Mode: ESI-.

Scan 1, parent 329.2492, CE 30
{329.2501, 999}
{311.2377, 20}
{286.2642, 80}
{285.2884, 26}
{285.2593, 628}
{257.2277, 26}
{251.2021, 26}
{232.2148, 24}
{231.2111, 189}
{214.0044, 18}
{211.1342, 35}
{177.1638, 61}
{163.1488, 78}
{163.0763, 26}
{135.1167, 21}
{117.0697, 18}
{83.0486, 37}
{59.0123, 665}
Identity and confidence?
Neutral losses: CO2 to 285.2593. Tentative formulas, best first: C22H33O2-, score 0.85. If right, neutral C22H34O2, [M-H]-. Under C22H33O2-: peaks explained: 285.2593 C21H33-, 231.2111 C17H27-, 177.1638 C13H21-, 163.1488 C12H19-, 83.0486 C5H7O-, 59.0123 C2H3O2-. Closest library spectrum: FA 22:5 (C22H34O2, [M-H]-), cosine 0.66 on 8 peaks; too weak to name it. Elutes at 12.8 min.

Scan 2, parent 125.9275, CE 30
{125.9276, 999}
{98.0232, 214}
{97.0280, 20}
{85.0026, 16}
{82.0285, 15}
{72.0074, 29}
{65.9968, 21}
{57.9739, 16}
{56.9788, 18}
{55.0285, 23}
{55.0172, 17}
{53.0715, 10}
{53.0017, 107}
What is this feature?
Unknown. The spectrum may be mixed. Elutes at 12.9 min.

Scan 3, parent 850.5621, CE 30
{504.3108, 29}
{480.3120, 83}
{328.2368, 65}
{327.2332, 554} "C22H31O2-"
{304.2379, 25}
{303.2333, 590} "C20H31O2-"
{298.2475, 26}
{283.2427, 383} "C21H31-"
{279.2336, 576} "C18H31O2-"
{259.2429, 54} "C19H31-"
{256.2363, 82}
{255.2333, 999} "C16H31O2-"
{229.1959, 71} "C17H25-"
{224.0692, 133}
{168.0423, 153}
{121.1001, 20}
{78.9573, 54} "O3P-"
{59.0120, 63} "C2H3O2-"
What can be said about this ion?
Probably PC 38:6, C46H80NO8P, as [M+HCOO]-. A better scan would help confirm this. Estimated probability 0.87. Elutes at 12.9 min.

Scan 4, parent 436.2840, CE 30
{436.2848, 999}
{375.2319, 134}
{269.0336, 67}
{240.2411, 35}
{239.2378, 381} "C16H31O- (loss of C5H12NO5P)"
{197.0400, 25}
{196.0374, 964}
{152.9954, 44} "C3H6O5P-"
{140.0106, 470} "C2H7NO4P-"
{103.0386, 183} "C4H7O3-"
{78.9575, 369} "O3P-"
{59.0119, 24}
Annotation?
Composition C21H43NO6P-; not identified further. Estimated probability 1.00. Elutes at 12.9 min.

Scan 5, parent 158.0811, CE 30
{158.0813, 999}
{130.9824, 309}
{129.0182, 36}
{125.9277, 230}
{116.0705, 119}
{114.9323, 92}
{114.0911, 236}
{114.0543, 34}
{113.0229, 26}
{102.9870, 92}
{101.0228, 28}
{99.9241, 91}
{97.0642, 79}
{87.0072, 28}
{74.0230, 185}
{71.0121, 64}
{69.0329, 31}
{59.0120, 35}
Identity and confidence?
Best ion formula, uncertain: C7H12NO3-. Elutes at 12.9 min.

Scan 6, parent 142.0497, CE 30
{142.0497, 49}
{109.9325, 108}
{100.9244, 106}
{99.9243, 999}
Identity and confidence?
Likely inorganic or metal-containing ion. Estimated probability 0.80. The spectrum may be mixed. Elutes at 12.9 min.

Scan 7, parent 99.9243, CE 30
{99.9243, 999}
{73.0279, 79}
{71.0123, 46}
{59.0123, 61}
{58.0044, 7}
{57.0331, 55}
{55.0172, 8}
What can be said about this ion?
Not annotated. Elutes at 12.8 min.

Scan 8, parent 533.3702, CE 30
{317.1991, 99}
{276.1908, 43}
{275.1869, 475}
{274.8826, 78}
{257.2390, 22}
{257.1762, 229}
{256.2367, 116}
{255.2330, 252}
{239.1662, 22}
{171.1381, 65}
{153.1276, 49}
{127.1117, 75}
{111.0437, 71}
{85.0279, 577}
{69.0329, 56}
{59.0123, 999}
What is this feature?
By mass alone: 59.0123 C2H3O2-. Tentative formulas, best first: C27H54N2O6P-, score 0.19. Elutes at 12.9 min.

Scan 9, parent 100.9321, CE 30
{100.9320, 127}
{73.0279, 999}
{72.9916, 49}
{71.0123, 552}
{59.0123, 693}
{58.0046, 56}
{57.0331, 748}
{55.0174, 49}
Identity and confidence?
Unknown. The spectrum may be mixed. Elutes at 12.8 min.

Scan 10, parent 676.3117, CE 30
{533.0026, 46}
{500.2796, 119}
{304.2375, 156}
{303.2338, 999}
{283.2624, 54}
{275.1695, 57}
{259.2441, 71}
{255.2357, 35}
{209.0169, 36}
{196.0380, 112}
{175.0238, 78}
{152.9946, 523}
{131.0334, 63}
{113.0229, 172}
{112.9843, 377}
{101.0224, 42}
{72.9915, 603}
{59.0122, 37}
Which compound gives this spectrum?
Neutral losses: C6H8O6 to 500.2796. By mass alone: 72.9915 C2HO3-. Elutes at 12.9 min.

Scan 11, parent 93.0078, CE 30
{93.0079, 999} "precursor"
{79.0213, 9}
{66.0331, 11}
{65.9969, 175} "C3NO- (loss of HCN)"
{65.0130, 352} "C3HN2- (loss of CO)"
{58.9298, 7}
What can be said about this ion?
C4HN2O-; most likely C4H2N2O as [M-H]-. No structure assigned. A better scan would help confirm this. Estimated probability 0.90. Elutes at 12.8 min.
Structure candidates for C4H2N2O [M-H]-, most likely first: 2-(hydroxymethylidene)propanedinitrile, N#CC(C#N)=CO, p=0.46; other, p=0.54

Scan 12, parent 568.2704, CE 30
{391.2352, 27}
{283.2650, 167} "C18H35O2-"
{282.2527, 82}
{281.2490, 52} "C18H33O2-"
{171.0055, 61}
{152.9947, 999} "C3H6O5P-"
{78.9575, 65} "O3P-"
Identity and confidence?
A weak lead: LPS 22:6, C28H44NO9P, [M-H]-. Estimated probability 0.52. Elutes at 12.8 min.

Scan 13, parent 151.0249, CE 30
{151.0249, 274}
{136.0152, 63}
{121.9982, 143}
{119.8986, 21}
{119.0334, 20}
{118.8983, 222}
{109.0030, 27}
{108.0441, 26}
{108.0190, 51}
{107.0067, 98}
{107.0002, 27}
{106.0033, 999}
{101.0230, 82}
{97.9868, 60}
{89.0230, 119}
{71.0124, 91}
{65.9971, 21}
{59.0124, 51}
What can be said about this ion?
Neutral losses: CH3NO to 106.0033. Tentative formulas, best first: C5H3N4O2-, score 0.96. Under C5H3N4O2-: assigned ions: 121.9982 C4N3O2-, 108.0190 C4H2N3O-, 106.0033 C4N3O-. The spectrum may be mixed. Elutes at 12.9 min.

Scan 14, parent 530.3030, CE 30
{480.3112, 130}
{302.2219, 32}
{301.2179, 132}
{257.2283, 35}
{256.2365, 65}
{255.2332, 999} "C16H31O2-"
{224.0692, 88}
{152.9948, 29}
Best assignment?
Probably LPC 16:0, C24H50NO7P, as [M+Cl]-. A better scan would help confirm this. Estimated probability 0.78. Elutes at 12.8 min.

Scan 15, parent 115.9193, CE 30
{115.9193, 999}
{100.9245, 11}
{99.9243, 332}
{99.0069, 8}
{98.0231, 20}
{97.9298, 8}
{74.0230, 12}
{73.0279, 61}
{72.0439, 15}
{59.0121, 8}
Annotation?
Likely inorganic or metal-containing ion. Estimated probability 0.80. Elutes at 12.8 min.

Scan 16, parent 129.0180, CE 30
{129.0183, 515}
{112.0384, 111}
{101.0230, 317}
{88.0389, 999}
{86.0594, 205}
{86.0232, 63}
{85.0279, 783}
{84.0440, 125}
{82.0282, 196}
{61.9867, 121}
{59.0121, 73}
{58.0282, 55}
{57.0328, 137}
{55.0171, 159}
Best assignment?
Best ion formula, uncertain: C5H5O4-. Possibly formed in the source. The spectrum may be mixed. Elutes at 12.9 min.

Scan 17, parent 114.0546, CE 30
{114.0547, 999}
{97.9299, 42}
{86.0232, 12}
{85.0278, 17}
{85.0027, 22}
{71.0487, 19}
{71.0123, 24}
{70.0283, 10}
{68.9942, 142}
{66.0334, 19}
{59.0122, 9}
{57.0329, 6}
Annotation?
Composition C5H8NO2-; not identified further. Elutes at 12.8 min.

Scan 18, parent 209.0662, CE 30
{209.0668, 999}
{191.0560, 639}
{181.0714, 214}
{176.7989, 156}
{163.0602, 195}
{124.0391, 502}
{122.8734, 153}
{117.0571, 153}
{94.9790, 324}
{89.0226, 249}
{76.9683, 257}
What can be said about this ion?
Best ion formula, uncertain: C7H13O7-. Another ion of the same compound would help confirm this. Elutes at 12.8 min.

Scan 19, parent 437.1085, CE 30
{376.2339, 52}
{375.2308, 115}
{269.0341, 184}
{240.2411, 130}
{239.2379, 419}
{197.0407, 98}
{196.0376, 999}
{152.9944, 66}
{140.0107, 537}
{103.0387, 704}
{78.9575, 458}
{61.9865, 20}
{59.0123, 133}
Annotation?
By mass alone: 103.0387 C4H7O3-, 59.0123 C2H3O2-. Tentative formulas, best first: C20H22ClN2O7-, score 0.19; C17H26ClN2O7S-, score 0.08. Elutes at 12.9 min.

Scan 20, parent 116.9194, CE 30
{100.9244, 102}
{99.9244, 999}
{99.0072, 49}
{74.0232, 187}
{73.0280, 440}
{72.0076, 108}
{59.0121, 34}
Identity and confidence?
No annotation. The spectrum may be mixed. Elutes at 12.9 min.

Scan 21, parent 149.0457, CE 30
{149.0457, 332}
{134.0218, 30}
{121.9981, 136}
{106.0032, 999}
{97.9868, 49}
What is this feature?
Composition C5H9O5-; not identified further. Another ion of the same compound would help confirm this. Much of the strong signal is not assigned to this ion. Elutes at 12.9 min.

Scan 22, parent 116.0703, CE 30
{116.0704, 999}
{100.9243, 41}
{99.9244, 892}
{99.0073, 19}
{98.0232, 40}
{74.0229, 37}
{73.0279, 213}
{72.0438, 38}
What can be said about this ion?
Composition C5H10NO2-; not identified further. The spectrum may be mixed. Elutes at 12.9 min.

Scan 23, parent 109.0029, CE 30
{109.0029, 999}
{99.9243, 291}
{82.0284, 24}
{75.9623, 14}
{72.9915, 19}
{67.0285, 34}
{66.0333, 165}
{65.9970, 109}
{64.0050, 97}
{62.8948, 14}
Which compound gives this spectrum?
Neutral losses: HNCO to 65.9970. Elutes at 12.9 min.

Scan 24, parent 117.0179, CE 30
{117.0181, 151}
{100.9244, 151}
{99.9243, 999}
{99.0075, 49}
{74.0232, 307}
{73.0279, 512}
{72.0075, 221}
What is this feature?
Composition C4H5O4-; not identified further. A better scan would help confirm this. The spectrum may be mixed. Elutes at 12.9 min.

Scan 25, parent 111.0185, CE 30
{111.0186, 999} "precursor"
{99.9243, 14}
{68.0125, 11} "C3H2NO- (loss of HNCO)"
{67.0285, 8} "C3H3N2- (loss of CO2)"
{66.0333, 15}
{65.9970, 14} "C3NO- (loss of CH3NO)"
Which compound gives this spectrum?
C4H3N2O2-; most likely C4H4N2O2 as [M-H]-. No structure assigned. Estimated probability 0.84. Elutes at 12.9 min.
Structure candidates for C4H4N2O2 [M-H]-, most likely first: 4-hydroxy-1H-pyrimidin-6-one, O=c1cc(O)nc[nH]1, p=0.14; Uracil, O=c1cc[nH]c(=O)[nH]1, p=0.10; other, p=0.76

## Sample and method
Organism or sample type: Mus musculus
MS platform: Thermo Q Exactive Orbitrap
Strain: C57BL/6
Time: day 21 after surgery
Method: negative mode
Material: kidney
Treatment: unilateral ischemia-reperfusion (UIR)
Dataset: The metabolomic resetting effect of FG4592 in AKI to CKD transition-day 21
